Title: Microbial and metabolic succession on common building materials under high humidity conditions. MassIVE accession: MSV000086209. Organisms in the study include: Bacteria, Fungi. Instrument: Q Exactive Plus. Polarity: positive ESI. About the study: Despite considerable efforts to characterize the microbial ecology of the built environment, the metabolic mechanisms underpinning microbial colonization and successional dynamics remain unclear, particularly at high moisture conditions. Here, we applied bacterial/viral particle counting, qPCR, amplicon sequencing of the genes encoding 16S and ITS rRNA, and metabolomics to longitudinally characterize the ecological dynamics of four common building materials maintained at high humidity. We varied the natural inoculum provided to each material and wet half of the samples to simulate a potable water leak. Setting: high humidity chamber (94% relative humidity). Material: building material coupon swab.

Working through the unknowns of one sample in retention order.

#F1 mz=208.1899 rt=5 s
pk 59.0498 36 C3H7O+ / pk 73.0653 100 C4H9O+
pk 74.0686 12 / pk 84.9603 5
pk 89.0600 4 C4H9O2+ / pk 101.0597 4
pk 131.9510 4 / pk 133.1003 4
pk 144.9584 5 / pk 166.9557 14
ID: Likely formula C10H22O3 ([M+NH4]+, ion C10H26NO3+). Class: Organooxygen compounds.

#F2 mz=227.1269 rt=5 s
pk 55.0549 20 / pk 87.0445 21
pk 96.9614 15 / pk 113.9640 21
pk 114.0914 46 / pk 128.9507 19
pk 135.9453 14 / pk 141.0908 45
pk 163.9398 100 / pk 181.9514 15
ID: Likely formula C12H18O4 ([M+H]+, ion C12H19O4+). Some main peaks are unassigned, so the spectrum may be mixed.

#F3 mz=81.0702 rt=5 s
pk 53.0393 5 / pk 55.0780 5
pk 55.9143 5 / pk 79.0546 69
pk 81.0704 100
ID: Tentative composition C6H9+.
